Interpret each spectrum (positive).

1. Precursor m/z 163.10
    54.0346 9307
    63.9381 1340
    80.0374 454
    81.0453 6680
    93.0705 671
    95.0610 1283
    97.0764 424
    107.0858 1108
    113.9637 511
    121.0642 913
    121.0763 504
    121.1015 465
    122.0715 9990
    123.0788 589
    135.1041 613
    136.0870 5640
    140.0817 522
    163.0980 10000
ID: By mass alone: 122.0715 C6H8N3+, 121.0763 C7H9N2+, 107.0858 C8H11+, 95.0610 C5H7N2+, 93.0705 C7H9+, 81.0453 C4H5N2+, 54.0346 C3H4N+. No formula scored well. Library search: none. Retention 531 s.

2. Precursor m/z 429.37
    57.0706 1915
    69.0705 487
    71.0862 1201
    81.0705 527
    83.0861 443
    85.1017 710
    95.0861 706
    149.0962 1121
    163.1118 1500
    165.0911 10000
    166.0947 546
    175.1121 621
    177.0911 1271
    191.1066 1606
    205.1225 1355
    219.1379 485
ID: By mass alone: 163.1118 C11H15O+, 149.0962 C10H13O+, 95.0861 C7H11+, 85.1017 C6H13+, 81.0705 C6H9+, 71.0862 C5H11+, 57.0706 C4H9+. No formula scored well. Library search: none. Retention 531 s.

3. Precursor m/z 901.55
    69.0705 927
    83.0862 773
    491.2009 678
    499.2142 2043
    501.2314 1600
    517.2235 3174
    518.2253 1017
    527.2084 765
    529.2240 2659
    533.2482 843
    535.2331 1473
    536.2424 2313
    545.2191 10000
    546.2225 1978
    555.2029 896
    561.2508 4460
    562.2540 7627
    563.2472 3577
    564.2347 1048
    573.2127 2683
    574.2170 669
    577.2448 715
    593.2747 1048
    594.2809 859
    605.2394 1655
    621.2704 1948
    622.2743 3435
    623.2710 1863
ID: By mass alone: 83.0862 C6H11+, 69.0705 C5H9+. No formula scored well. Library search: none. Retention 530 s.

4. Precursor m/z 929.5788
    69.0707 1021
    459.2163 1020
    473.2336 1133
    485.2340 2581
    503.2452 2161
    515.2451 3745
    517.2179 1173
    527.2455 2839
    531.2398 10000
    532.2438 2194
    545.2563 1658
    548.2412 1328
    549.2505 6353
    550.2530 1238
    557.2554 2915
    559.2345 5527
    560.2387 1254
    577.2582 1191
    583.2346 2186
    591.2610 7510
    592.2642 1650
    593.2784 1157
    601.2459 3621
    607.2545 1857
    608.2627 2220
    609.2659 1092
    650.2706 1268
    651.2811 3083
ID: By mass alone: 69.0707 C5H9+. No formula scored well. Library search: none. Retention 522 s.

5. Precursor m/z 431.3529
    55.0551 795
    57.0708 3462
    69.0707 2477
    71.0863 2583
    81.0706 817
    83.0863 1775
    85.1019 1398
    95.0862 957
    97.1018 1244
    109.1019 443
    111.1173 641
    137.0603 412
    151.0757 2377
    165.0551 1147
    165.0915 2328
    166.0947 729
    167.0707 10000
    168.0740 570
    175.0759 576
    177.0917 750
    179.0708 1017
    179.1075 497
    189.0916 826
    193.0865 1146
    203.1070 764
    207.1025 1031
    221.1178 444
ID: By mass alone: 111.1173 C8H15+, 97.1018 C7H13+, 95.0862 C7H11+, 85.1019 C6H13+, 83.0863 C6H11+, 81.0706 C6H9+, 71.0863 C5H11+, 69.0707 C5H9+. No formula scored well. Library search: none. Retention 528 s.

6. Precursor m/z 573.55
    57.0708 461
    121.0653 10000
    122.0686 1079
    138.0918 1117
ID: By mass alone: 138.0918 C8H12NO+, 121.0653 C8H9O+. No formula scored well. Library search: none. Retention 524 s.

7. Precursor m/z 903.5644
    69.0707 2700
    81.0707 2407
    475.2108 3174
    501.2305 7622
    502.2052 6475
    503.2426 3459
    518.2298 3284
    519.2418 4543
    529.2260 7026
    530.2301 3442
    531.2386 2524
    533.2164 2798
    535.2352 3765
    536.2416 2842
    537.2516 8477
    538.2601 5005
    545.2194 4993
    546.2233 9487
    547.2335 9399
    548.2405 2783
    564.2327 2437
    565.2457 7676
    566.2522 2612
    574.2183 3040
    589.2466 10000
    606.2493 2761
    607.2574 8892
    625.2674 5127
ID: By mass alone: 81.0707 C6H9+, 69.0707 C5H9+. No formula scored well. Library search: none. Retention 532 s.

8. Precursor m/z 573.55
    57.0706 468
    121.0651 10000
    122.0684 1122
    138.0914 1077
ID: By mass alone: 138.0914 C8H12NO+, 121.0651 C8H9O+. No formula scored well. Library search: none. Retention 520 s.

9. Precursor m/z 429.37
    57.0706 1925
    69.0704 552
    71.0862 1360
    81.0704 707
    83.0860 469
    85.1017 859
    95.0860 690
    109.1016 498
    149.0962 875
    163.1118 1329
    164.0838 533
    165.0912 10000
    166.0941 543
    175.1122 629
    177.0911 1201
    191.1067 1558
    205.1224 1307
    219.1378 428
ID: By mass alone: 163.1118 C11H15O+, 149.0962 C10H13O+, 95.0860 C7H11+, 85.1017 C6H13+, 81.0704 C6H9+, 71.0862 C5H11+, 69.0704 C5H9+, 57.0706 C4H9+. No formula scored well. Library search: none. Retention 527 s.

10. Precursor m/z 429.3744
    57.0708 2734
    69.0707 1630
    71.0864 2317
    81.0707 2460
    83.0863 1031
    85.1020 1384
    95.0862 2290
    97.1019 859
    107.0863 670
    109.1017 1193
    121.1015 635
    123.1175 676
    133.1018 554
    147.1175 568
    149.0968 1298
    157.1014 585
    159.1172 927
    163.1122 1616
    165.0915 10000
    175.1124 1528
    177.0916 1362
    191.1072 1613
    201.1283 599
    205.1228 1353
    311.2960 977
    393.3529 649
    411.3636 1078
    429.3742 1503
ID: By mass alone: 163.1122 C11H15O+, 157.1014 C12H13+, 149.0968 C10H13O+, 109.1017 C8H13+, 107.0863 C8H11+, 97.1019 C7H13+, 95.0862 C7H11+, 85.1020 C6H13+, 83.0863 C6H11+, 81.0707 C6H9+, 71.0864 C5H11+. No formula scored well. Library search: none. Retention 523 s.

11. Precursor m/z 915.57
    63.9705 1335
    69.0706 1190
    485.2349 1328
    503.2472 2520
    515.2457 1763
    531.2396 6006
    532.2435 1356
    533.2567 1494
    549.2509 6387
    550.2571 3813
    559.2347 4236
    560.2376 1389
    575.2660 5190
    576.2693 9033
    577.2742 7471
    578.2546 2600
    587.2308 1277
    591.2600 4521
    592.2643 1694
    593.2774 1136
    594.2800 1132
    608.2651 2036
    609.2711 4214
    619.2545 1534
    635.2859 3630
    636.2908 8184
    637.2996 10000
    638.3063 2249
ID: By mass alone: 69.0706 C5H9+. No formula scored well. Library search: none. Retention 529 s.

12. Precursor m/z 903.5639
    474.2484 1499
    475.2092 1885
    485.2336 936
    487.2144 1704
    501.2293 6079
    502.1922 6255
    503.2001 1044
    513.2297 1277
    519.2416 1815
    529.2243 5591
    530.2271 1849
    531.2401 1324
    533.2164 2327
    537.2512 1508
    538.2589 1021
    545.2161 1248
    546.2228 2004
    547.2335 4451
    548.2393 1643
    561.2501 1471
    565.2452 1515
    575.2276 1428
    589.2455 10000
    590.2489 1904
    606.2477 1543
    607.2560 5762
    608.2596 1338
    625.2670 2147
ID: No formula scored well. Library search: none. Retention 529 s.

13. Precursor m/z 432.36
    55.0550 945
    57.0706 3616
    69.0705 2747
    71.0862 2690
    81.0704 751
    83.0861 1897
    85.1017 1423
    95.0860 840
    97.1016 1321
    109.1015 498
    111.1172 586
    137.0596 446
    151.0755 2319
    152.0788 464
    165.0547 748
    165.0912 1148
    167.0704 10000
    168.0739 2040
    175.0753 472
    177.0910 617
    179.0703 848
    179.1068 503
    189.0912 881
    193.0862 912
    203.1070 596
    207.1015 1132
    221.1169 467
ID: By mass alone: 111.1172 C8H15+, 97.1016 C7H13+, 95.0860 C7H11+, 85.1017 C6H13+, 83.0861 C6H11+, 81.0704 C6H9+, 71.0862 C5H11+, 69.0705 C5H9+, 57.0706 C4H9+, 55.0550 C4H7+. No formula scored well. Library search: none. Retention 529 s.

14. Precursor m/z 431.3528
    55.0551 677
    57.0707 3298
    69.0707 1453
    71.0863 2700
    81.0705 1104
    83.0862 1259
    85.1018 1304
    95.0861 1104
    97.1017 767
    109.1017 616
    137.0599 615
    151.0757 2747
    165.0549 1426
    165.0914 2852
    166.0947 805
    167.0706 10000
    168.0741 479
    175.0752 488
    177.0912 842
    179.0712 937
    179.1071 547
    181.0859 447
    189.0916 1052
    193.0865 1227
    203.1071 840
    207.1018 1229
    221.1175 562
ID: By mass alone: 109.1017 C8H13+, 97.1017 C7H13+, 95.0861 C7H11+, 85.1018 C6H13+, 83.0862 C6H11+, 81.0705 C6H9+, 71.0863 C5H11+, 69.0707 C5H9+. No formula scored well. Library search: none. Retention 531 s.

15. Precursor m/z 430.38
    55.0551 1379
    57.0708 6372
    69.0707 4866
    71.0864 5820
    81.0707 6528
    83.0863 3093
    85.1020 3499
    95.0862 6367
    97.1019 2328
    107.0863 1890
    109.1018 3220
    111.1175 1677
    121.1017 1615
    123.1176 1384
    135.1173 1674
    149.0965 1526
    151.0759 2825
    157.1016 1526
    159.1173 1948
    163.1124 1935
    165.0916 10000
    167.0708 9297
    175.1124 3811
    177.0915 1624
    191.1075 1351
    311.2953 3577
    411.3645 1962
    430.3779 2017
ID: By mass alone: 165.0916 C10H13O2+, 163.1124 C11H15O+, 157.1016 C12H13+, 151.0759 C9H11O2+, 149.0965 C10H13O+, 111.1175 C8H15+, 109.1018 C8H13+, 107.0863 C8H11+, 97.1019 C7H13+, 95.0862 C7H11+, 85.1020 C6H13+, 83.0863 C6H11+, 81.0707 C6H9+, 71.0864 C5H11+, 69.0707 C5H9+. No formula scored well. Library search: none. Retention 521 s.

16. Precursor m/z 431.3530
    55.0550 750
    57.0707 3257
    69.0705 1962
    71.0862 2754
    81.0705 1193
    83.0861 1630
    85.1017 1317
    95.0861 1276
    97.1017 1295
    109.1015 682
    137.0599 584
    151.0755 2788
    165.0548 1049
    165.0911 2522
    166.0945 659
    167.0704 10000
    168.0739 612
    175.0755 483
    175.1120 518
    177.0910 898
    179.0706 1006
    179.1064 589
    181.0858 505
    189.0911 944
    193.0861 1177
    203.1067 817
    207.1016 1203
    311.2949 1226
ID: By mass alone: 109.1015 C8H13+, 97.1017 C7H13+, 95.0861 C7H11+, 85.1017 C6H13+, 83.0861 C6H11+, 81.0705 C6H9+, 71.0862 C5H11+, 69.0705 C5H9+, 57.0707 C4H9+, 55.0550 C4H7+. No formula scored well. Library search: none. Retention 520 s.

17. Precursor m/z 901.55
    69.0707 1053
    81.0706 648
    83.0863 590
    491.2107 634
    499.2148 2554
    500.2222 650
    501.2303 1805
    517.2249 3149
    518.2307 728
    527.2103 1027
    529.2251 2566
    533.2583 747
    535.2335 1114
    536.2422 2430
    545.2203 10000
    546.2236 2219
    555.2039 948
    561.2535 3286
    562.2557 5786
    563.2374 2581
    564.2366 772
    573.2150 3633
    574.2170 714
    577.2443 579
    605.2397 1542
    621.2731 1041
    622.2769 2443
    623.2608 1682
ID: By mass alone: 83.0863 C6H11+, 81.0706 C6H9+, 69.0707 C5H9+. No formula scored well. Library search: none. Retention 526 s.

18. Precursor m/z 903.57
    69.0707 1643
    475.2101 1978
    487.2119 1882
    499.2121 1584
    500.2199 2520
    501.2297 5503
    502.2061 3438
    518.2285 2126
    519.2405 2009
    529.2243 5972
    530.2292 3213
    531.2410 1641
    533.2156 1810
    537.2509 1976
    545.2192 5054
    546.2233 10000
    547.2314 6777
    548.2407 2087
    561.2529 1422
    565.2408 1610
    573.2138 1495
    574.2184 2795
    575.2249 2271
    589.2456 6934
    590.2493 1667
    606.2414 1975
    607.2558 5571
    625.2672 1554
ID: No formula scored well. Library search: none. Retention 522 s.

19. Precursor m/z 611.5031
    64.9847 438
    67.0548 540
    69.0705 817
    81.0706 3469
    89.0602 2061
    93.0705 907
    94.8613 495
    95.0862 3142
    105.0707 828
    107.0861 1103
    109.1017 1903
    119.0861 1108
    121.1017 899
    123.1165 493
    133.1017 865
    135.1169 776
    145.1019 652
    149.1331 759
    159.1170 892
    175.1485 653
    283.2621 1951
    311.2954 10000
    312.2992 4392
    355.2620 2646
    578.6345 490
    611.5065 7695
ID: By mass alone: 119.0861 C9H11+, 109.1017 C8H13+, 107.0861 C8H11+, 105.0707 C8H9+, 95.0862 C7H11+, 93.0705 C7H9+, 89.0602 C4H9O2+, 81.0706 C6H9+, 69.0705 C5H9+, 67.0548 C5H7+. Commonly read as 89.0602 (polyethylene glycol unit), though other structures fit. No formula scored well. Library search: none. Retention 522 s.

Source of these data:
Organism: Euphorbiaceae
Instrument: Q-Exactive Plus
Study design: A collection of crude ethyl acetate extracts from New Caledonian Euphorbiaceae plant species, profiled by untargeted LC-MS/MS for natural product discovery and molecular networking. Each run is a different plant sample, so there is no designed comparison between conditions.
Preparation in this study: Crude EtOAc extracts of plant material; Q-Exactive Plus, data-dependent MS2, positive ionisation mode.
Material: plant crude extract
Extract: ethyl acetate
Method: Q-Exactive Plus, ddMS2, positive mode
Setting: New Caledonia
Dataset: New Caledonian Euphorbiaceae part1
